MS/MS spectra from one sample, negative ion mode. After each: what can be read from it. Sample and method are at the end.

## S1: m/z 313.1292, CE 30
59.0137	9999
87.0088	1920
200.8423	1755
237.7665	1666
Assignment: Best ion formula, uncertain: C15H21O7-. This scan alone may not settle the call. Confidence 0.84. The spectrum may be mixed. Eluted at 5.9 min.
Peaks: 59.0137: C2H3O2- | 87.0088: C3H3O3-

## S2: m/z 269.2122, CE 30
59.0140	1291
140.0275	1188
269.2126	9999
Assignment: The ion is C16H29O3-. This scan alone may not settle the call. Confidence 0.90. The spectrum may be mixed. Eluted at 5.9 min.
Peaks: 59.0140: C2H3O2- | 269.2126: C16H29O3- precursor

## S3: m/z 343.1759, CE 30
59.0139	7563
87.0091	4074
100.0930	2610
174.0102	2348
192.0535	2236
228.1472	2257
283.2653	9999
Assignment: The ion is C17H27O7-. This scan alone may not settle the call. Much of the strong signal is not assigned to this ion. The spectrum may be mixed. Eluted at 5.9 min.

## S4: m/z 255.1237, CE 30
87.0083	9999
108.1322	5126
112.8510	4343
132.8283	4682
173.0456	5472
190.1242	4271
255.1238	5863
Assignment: The ion is C13H19O5-. This scan alone may not settle the call. The spectrum may be mixed. Eluted at 5.9 min.

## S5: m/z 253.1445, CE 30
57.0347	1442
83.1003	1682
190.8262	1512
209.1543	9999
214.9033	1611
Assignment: The ion is C14H21O4-. This scan alone may not settle the call. Confidence 0.96. The spectrum may be mixed. Eluted at 5.9 min.
Peaks: 57.0347: C3H5O- | 209.1543: C13H21O2- (loss of CO2)
Possible structures for C14H22O4 [M-H]- (probability): C=C1C(=O)OC(CCCCCCCC)C1C(=O)O: 16% | not listed: 84%

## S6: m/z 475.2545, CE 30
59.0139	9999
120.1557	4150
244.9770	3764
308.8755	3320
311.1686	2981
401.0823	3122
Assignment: Best ion formula, uncertain: C23H39O10-. This scan alone may not settle the call. The spectrum may be mixed. Eluted at 5.9 min.

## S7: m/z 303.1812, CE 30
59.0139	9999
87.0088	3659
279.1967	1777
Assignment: Best ion formula, uncertain: C15H27O6-. Confidence 0.67. The spectrum may be mixed. Eluted at 5.9 min.
Peaks: 59.0139: C2H3O2- | 87.0088: C3H3O3-

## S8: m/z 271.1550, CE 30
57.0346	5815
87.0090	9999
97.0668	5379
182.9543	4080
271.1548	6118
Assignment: Best ion formula, uncertain: C14H23O5-. Confidence 0.72. The spectrum may be mixed. Eluted at 5.9 min.
Peaks: 57.0346: C3H5O- | 87.0090: C3H3O3- | 271.1548: C14H23O5- precursor

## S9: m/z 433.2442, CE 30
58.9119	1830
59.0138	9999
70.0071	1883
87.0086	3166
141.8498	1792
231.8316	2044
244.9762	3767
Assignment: Best ion formula, uncertain: C21H37O9-. This scan alone may not settle the call. Confidence 0.89. The spectrum may be mixed. Eluted at 5.9 min.
Peaks: 59.0138: C2H3O2- | 87.0086: C3H3O3-

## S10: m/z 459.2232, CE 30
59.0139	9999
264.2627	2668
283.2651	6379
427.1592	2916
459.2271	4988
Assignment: Best ion formula, uncertain: C22H35O10-. Another ion of the same compound would help confirm this. The spectrum may be mixed. Eluted at 5.9 min.

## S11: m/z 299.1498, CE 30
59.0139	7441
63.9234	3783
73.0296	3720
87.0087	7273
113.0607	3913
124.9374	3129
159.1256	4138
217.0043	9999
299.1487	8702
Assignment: Best ion formula, uncertain: C15H23O6-. This scan alone may not settle the call. Confidence 0.83. The spectrum may be mixed. Eluted at 5.9 min.
Peaks: 59.0139: C2H3O2- | 73.0296: C3H5O2- | 87.0087: C3H3O3- | 113.0607: C6H9O2- | 299.1487: C15H23O6- precursor

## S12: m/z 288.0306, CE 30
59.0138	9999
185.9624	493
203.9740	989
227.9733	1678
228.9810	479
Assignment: Candidate ion formulas, none certain: C11H12Cl2N3O2-, score 0.58. Top candidate: [M-H]- of C11H13Cl2N3O2. Under C11H12Cl2N3O2-: peaks explained: 227.9733 C8H4Cl2N3O-, 203.9740 C6H4Cl2N3O-, 185.9624 C6H2Cl2N3-, 59.0138 C2H3O2-. The spectrum may be mixed. Eluted at 5.9 min.

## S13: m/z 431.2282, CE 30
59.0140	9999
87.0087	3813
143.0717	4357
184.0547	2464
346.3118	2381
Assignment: The ion is C21H35O9-. This scan alone may not settle the call. Confidence 0.93. Eluted at 6.0 min.
Peaks: 59.0140: C2H3O2- | 87.0087: C3H3O3- | 143.0717: C7H11O3-

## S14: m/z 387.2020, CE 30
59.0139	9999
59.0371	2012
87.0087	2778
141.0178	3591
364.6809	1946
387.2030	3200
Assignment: Best ion formula, uncertain: C19H31O8-. Confidence 0.80. The spectrum may be mixed. Eluted at 6.0 min.
Peaks: 59.0139: C2H3O2- | 87.0087: C3H3O3- | 387.2030: C19H31O8- precursor

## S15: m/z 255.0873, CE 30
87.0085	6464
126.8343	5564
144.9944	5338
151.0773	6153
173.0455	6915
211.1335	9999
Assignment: The ion is C12H15O6-. This scan alone may not settle the call. The spectrum may be mixed. Eluted at 6.0 min.

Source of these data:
Species: Caenorhabditis elegans
MS platform: Thermo Orbitrap ID-X Tribrid
Study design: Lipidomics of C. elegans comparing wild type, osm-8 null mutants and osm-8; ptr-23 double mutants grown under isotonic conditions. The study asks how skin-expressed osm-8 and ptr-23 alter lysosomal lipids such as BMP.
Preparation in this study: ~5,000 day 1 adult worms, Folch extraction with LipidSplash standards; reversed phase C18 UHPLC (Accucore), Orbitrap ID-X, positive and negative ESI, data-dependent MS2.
Medium: NGM plates with OP50, 51 mM NaCl
Material: whole worms (day 1 adults)
Method: negative mode lipidomics, C18
Time: day 1 adult
Genotype: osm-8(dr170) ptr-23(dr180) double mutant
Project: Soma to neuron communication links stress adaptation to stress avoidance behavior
